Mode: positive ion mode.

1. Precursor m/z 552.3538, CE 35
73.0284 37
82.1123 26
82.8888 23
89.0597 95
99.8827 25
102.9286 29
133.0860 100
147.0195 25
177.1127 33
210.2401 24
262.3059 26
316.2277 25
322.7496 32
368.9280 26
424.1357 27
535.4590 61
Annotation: Ion formula probably C30H50NO8+. Much of the strong signal is not assigned to this ion. Retention time: 6.7 min.

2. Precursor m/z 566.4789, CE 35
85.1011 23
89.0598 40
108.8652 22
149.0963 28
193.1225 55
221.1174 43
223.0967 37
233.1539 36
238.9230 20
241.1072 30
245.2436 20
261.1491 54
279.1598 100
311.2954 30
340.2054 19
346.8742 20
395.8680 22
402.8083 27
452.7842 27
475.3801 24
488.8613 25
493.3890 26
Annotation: Ion formula probably C34H64NO5+. Confidence 0.76. Retention time: 6.7 min.
Fragment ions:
  85.1011 C6H13+
  149.0963 C10H13O+
  193.1225 C12H17O2+
  221.1174 C13H17O3+
  223.0967 C12H15O4+
  233.1539 C15H21O2+
  241.1072 C12H17O5+
  261.1491 C16H21O3+
  279.1598 C16H23O4+
  311.2954 C20H39O2+
  493.3890 C30H53O5+ (C4H11N lost)

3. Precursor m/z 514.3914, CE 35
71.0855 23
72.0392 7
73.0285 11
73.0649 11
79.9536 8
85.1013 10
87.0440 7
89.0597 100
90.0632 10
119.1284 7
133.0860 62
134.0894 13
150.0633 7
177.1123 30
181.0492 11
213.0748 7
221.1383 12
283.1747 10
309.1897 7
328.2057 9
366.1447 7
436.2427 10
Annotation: Small ions: 89.0597 C4H9O2+, 87.0440 C4H7O2+, 85.1013 C6H13+, 73.0649 C4H9O+, 73.0285 C3H5O2+, 71.0855 C5H11+. The spectrum may be mixed. Retention time: 5.8 min.

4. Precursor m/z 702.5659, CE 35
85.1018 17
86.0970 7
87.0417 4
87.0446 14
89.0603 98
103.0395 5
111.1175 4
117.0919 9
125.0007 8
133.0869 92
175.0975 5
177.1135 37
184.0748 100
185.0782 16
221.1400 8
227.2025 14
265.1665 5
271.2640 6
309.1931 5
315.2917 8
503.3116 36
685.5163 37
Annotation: Small ions: 103.0395 C4H7O3+, 89.0603 C4H9O2+, 87.0446 C4H7O2+, 86.0970 C5H12N+, 85.1018 C6H13+. The spectrum may be mixed. Retention time: 5.9 min.

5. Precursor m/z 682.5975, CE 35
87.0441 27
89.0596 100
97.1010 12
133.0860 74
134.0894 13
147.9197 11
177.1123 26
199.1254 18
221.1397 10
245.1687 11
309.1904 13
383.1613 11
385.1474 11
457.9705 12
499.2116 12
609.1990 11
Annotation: Small ions: 97.1010 C7H13+, 89.0596 C4H9O2+, 87.0441 C4H7O2+. The spectrum may be mixed. Retention time: 6.6 min.

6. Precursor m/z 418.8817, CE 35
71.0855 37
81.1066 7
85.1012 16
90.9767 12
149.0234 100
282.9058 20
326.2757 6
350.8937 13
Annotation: Small ions: 85.1012 C6H13+, 71.0855 C5H11+. Retention time: 6.6 min.

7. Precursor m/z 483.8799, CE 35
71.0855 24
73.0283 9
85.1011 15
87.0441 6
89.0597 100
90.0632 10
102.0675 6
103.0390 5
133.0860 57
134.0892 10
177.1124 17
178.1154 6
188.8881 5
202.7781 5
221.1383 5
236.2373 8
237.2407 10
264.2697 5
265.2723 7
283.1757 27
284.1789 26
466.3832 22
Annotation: Small ions: 89.0597 C4H9O2+, 87.0441 C4H7O2+, 85.1011 C6H13+, 73.0283 C3H5O2+, 71.0855 C5H11+. The spectrum may be mixed. Retention time: 5.6 min.

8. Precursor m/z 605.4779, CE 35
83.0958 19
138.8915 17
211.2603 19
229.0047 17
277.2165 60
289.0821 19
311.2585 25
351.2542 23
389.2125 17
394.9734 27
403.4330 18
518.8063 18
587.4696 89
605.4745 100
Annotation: Ion formula probably C37H65O6+. Confidence 0.56. The spectrum may be mixed. Retention time: 4.8 min.
Fragment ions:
  277.2165 C18H29O2+
  311.2585 C19H35O3+
  351.2542 C21H35O4+
  587.4696 C37H63O5+ (H2O lost)
  605.4745 precursor

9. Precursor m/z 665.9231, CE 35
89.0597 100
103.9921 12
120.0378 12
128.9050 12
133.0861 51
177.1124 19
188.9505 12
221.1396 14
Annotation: Small ions: 89.0597 C4H9O2+. The spectrum may be mixed. Retention time: 5.3 min.

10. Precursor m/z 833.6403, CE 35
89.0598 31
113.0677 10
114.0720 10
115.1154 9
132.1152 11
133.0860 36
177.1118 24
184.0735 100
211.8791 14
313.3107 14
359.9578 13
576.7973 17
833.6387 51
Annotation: Small ions: 89.0598 C4H9O2+. Retention time: 6.7 min.

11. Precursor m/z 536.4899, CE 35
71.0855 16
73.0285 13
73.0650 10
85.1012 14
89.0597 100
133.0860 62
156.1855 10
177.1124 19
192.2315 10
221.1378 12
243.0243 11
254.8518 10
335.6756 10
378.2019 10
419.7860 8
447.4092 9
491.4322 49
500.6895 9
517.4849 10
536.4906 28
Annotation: C30H66NO6+; most likely C30H62O6 as [M+NH4]+. No structure assigned. Confidence 0.81. The spectrum may be mixed. Retention time: 4.4 min.
Candidates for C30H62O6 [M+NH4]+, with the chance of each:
  CCCCCCCCCCCCCCCCCCCCOCCOCCOCCOCCOCCO (in silico) (0.20)
  something else (0.80)
Fragment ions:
  71.0855 C5H11+
  73.0285 C3H5O2+
  73.0650 C4H9O+
  85.1012 C6H13+
  491.4322 C28H59O6+ (C2H7N lost)
  536.4906 precursor

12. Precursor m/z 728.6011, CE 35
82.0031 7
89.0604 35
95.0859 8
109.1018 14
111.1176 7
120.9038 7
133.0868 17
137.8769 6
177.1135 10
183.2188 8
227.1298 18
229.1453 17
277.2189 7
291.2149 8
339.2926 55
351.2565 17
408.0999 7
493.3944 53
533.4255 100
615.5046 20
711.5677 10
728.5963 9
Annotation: Small ions: 109.1018 C8H13+, 95.0859 C7H11+, 89.0604 C4H9O2+. Retention time: 4.8 min.

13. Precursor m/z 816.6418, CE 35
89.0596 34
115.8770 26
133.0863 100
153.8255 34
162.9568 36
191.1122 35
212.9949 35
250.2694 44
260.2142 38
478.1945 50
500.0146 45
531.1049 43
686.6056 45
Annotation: Ion formula probably C42H90NO13+. This scan alone may not settle the call. Much of the strong signal is not assigned to this ion. Retention time: 6.0 min.

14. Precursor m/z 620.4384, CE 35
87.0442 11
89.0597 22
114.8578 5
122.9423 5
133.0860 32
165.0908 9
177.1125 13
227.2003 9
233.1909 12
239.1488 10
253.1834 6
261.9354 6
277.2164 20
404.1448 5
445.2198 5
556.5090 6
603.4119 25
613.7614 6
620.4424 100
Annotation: Losses from the precursor: NH3 to 603.4119. Small ions: 89.0597 C4H9O2+, 87.0442 C4H7O2+. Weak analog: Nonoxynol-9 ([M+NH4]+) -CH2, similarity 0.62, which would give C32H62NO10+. Retention time: 7.3 min.

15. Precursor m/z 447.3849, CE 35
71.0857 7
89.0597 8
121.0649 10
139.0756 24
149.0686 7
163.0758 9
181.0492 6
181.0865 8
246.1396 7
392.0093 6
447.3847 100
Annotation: Ion formula probably C29H51O3+. Confidence 0.68. Retention time: 5.1 min.
Candidates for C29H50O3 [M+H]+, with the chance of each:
  Cc1c(C)c2c(c(C)c1OO)CCC(C)(CCCC(C)CCCC(C)CCCC(C)C)O2 (0.16)
  Cc1c(O)c(C)c2c(c1CO)OC(C)(CCCC(C)CCCC(C)CCCC(C)C)CC2 (0.13)
  something else (0.71)
Fragment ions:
  71.0857 C5H11+
  121.0649 C8H9O+
  139.0756 C8H11O2+
  163.0758 C10H11O2+
  181.0865 C10H13O3+
  447.3847 precursor

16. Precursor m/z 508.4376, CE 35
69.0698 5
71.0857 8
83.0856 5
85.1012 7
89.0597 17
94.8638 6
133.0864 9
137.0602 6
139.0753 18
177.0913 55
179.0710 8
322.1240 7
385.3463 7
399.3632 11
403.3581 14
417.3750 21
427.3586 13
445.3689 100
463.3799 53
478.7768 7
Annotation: Ion formula probably C31H58NO4+. Confidence 0.51. Retention time: 4.9 min.
Fragment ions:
  69.0698 C5H9+
  71.0857 C5H11+
  83.0856 C6H11+
  85.1012 C6H13+
  137.0602 C8H9O2+
  139.0753 C8H11O2+
  177.0913 C11H13O2+
  179.0710 C10H11O3+
  399.3632 C28H47O+
  403.3581 C27H47O2+
  427.3586 C29H47O2+ (C2H11NO2 lost)
  445.3689 C29H49O3+ (C2H9NO lost)
  463.3799 C29H51O4+ (C2H7N lost)

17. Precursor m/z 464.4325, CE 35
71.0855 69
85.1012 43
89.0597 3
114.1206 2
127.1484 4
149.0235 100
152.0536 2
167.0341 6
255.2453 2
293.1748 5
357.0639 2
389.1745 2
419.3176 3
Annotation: Composition C26H58NO5+; not identified further. Likely class: Organooxygen compounds. This scan alone may not settle the call. Confidence 0.97. The spectrum may be mixed. Retention time: 4.5 min.
Fragment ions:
  71.0855 C5H11+
  85.1012 C6H13+
  127.1484 C9H19+

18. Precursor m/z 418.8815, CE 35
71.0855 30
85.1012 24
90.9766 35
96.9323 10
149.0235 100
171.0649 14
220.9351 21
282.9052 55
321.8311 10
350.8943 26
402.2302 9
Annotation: Small ions: 85.1012 C6H13+, 71.0855 C5H11+. The spectrum may be mixed. Retention time: 3.7 min.

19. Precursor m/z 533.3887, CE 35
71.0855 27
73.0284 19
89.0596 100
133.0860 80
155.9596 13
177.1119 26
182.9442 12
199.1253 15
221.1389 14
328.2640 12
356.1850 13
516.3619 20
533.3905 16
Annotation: Small ions: 89.0596 C4H9O2+, 73.0284 C3H5O2+, 71.0855 C5H11+. The spectrum may be mixed. Retention time: 6.5 min.

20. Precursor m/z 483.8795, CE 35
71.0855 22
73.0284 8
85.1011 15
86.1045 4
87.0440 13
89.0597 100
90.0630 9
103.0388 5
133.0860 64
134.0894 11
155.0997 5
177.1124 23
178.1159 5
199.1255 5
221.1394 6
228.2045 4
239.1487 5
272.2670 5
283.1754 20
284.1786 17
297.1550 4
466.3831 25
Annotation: Small ions: 103.0388 C4H7O3+, 89.0597 C4H9O2+, 87.0440 C4H7O2+, 85.1011 C6H13+, 73.0284 C3H5O2+, 71.0855 C5H11+. The spectrum may be mixed. Retention time: 6.6 min.

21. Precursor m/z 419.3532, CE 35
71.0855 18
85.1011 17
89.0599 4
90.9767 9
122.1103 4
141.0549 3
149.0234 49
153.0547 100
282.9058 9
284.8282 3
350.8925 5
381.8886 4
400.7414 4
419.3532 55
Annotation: Ion formula probably C27H47O3+. This spectrum alone may not be enough to confirm it. Confidence 0.81. The spectrum may be mixed. Retention time: 5.8 min.
Candidates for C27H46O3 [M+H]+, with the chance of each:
  7alpha,25-dihydroxycholesterol, CC(CCCC(C)(C)O)C1CCC2C3C(O)C=C4CC(O)CCC4(C)C3CCC12C (0.09)
  cholestan-6-oxo-3,5-diol (LMST01010126), CC(C)CCCC(C)C1CCC2C3CC(=O)C4(O)CC(O)CCC4(C)C3CCC12C (0.08)
  CC(C)CCCC(C)C1CCC2C3C=CC4(OO)CC(O)CCC4(C)C3CCC12C (0.04)
  cholest-5-ene-3beta,7alpha,26-triol, CC(CO)CCCC(C)C1CCC2C3C(O)C=C4CC(O)CCC4(C)C3CCC12C (0.04)
  CC(C)CCCC(C)C1CCC2C3C(O)C=C4CC(O)C(O)CC4(C)C3CCC12C (0.03)
  something else (0.72)
Fragment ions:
  71.0855 C5H11+
  85.1011 C6H13+
  153.0547 C8H9O3+
  419.3532 precursor

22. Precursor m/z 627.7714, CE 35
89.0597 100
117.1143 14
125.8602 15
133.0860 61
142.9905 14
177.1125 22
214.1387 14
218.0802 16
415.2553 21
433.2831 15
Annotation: Small ions: 89.0597 C4H9O2+. The spectrum may be mixed. Retention time: 5.2 min.

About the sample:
Source: Homo sapiens
Acquired on: Obitrap ID-X Tribrid
Decomposition stage: Fresh
Method: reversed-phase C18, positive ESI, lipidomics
Time: 2-10 days (fresh, pre-placement)
Material: tibial bone
Clinical group: deceased body donor
Study: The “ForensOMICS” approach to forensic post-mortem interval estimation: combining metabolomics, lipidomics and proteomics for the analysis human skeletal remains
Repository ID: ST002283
